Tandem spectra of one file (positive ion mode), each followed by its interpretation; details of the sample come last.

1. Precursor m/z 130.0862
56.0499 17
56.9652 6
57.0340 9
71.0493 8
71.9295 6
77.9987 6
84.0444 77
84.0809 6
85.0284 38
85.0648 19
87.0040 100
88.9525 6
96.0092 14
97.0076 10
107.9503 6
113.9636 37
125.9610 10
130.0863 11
Composition C6H12NO2+; not identified further. Retention time: 0.6 min.

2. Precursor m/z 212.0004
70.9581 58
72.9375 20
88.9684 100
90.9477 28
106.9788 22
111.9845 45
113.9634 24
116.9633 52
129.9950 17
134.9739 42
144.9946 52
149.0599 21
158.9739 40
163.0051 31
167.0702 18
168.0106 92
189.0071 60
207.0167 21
Probably not a sample metabolite as such: iron adduct ion, FeC7H10NO3+. Retention time: 0.4 min.

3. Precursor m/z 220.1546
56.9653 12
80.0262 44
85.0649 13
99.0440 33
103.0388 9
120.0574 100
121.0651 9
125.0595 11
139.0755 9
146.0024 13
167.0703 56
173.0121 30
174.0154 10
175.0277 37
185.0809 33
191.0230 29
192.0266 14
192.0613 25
By mass alone: 103.0388 C4H7O3+, 85.0649 C5H9O+. Retention time: 0.4 min.

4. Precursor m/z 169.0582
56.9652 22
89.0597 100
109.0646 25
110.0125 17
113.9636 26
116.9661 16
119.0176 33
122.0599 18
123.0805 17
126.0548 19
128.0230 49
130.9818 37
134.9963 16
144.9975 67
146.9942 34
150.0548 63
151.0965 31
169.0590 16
By mass alone: 89.0597 C4H9O2+. Retention time: 0.4 min.

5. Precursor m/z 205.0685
69.0338 28 C4H5O+
73.0287 17 C3H5O2+
81.0336 27 C5H5O+
84.0444 16
85.0284 42 C4H5O2+
97.0284 100 C5H5O2+
99.0440 37 C5H7O2+
109.0283 98 C6H5O2+ (loss of H9NaO4)
114.0546 13
116.9857 15
126.0549 21
127.0388 37 C6H7O3+ (loss of H7NaO3)
128.9506 19
134.9960 12
145.0498 13 C6H9O4+ (loss of H5NaO2)
146.9613 15
177.0068 14
205.0689 48 C6H14NaO6+ precursor
Tentatively Mannitol, OCC(O)C(O)C(O)C(O)CO or a related isomer (C6H14O6, [M+Na]+). This spectrum alone may not be enough to confirm it. Retention time: 0.3 min.
Candidates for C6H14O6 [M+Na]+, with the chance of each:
- 0.56 Mannitol, OCC(O)C(O)C(O)C(O)CO
- 0.44 other

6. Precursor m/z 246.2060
73.0287 6 C3H5O2+
81.0699 4 C6H9+
99.0440 15 C5H7O2+
102.0912 45 C5H12NO+
106.0863 14 C4H12NO2+
143.9863 5
146.1175 24 C7H16NO2+
161.0392 4
161.9980 4
173.0127 13
182.0819 6
191.0228 16
199.0280 4
200.1286 14
205.0293 5
205.9874 11
223.0394 11
246.2062 100 C13H28NO3+ precursor
Ion C13H28NO3+, likely [M+H]+ of C13H27NO3; structure open. Retention time: 0.4 min.

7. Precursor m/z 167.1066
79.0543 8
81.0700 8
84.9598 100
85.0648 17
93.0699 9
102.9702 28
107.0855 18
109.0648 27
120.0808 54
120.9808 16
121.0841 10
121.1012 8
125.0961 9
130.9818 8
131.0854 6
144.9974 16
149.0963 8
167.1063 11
Mass differences fit C2H4O2 to 107.0855. By mass alone: 149.0963 C10H13O+, 125.0961 C8H13O+, 121.1012 C9H13+, 120.0808 C8H10N+, 109.0648 C7H9O+, 107.0855 C8H11+, 93.0699 C7H9+, 85.0648 C5H9O+, 81.0700 C6H9+, 79.0543 C6H7+. Retention time: 0.5 min.

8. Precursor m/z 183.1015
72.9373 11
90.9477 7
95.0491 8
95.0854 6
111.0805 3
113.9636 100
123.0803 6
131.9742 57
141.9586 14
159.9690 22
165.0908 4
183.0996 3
Reads as inorganic or metal-containing ion. Retention time: 0.4 min.

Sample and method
Acquired on: Q Exactive
Method: C18 RP-UHPLC Q Exactive positive
Run type: blank
Study: Mass Spectrometric Assessment of Swabs Used for Sample Collection
Keywords: Swab, metabolomics, GNPS, feces
